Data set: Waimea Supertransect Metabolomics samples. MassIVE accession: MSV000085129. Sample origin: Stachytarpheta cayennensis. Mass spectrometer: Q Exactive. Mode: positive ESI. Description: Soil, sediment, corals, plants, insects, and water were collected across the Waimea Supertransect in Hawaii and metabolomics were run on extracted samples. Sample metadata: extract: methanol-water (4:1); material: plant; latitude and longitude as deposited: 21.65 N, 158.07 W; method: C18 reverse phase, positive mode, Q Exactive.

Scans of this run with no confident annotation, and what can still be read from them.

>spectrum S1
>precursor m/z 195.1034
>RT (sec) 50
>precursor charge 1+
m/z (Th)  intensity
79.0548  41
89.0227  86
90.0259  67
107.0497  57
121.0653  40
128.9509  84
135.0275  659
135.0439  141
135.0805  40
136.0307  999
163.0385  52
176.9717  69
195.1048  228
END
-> Mass differences fit C3H9N to 136.0307.

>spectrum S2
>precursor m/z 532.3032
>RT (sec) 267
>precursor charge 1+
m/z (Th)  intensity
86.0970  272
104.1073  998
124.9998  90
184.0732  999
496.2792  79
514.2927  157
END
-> Likely the lipid PC 18:3 (C26H46NO8P, [M+H]+). (p = 0.74).
Annotated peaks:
  514.2927 C26H45NO7P+ (loss of H2O)
  184.0732 C5H15NO4P+
  124.9998 C2H6O4P+
  104.1073 C5H14NO+
  86.0970 C5H12N+

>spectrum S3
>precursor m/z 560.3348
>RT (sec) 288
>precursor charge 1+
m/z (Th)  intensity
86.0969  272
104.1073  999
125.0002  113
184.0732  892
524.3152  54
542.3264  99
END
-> Ion C28H51NO8P+, likely [M+H]+ of C28H50NO8P; structure open. (p = 0.98).
Annotated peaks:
  542.3264 C28H49NO7P+ (loss of H2O)
  524.3152 C28H47NO6P+ (loss of 2 H2O)
  184.0732 C5H15NO4P+
  125.0002 C2H6O4P+
  104.1073 C5H14NO+
  86.0969 C5H12N+

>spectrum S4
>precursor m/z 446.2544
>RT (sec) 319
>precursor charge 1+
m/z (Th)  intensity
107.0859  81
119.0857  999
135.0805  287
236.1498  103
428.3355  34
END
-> Ion C25H36NO6+, likely [M+NH4]+ of C25H32O6; structure open. (p = 0.89).
Chance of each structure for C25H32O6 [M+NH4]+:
  Cc1ccc(C2OC(C(O)CO)C3OC(c4ccc(C)c(C)c4)OC(C)C3O2)cc1C 0.13
  Cc1ccc(C2OC3COC(c4ccc(C(C)C)cc4)OC3C(C(O)CO)O2)cc1C 0.09
  Cc1ccc(C2OCC3OC(c4ccc(C(C)C)cc4)OC(C(O)CO)C3O2)cc1C 0.05
  not listed 0.73
Annotated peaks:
  236.1498 C10H22NO5+
  135.0805 C9H11O+
  119.0857 C9H11+
  107.0859 C8H11+

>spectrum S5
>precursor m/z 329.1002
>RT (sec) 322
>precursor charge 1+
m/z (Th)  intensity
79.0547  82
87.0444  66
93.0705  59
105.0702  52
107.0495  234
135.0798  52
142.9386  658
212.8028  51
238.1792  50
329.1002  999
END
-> No annotation.

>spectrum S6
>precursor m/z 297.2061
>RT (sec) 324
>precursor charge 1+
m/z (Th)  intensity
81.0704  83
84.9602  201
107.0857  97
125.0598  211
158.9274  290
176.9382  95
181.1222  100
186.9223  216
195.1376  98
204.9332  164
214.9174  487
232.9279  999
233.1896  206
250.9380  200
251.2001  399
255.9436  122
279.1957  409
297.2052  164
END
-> The ion is C17H29O4+. This scan alone may not settle the call. Some main peaks are unassigned, so the spectrum may be mixed.

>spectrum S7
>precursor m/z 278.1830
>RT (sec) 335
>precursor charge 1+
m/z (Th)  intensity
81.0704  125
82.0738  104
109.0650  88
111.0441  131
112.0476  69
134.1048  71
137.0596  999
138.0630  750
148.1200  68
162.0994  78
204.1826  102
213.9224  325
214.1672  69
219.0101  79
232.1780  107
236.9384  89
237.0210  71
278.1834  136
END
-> The ion is C17H25O3+. What was isolated is the M+1 isotope of that ion.

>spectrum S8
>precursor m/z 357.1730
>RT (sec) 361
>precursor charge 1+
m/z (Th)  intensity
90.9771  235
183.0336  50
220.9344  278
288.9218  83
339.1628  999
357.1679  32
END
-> Formula candidates: C18H29O5S+ 0.18; C21H26ClN2O+ 0.13. Mass differences fit H2O to 339.1628.
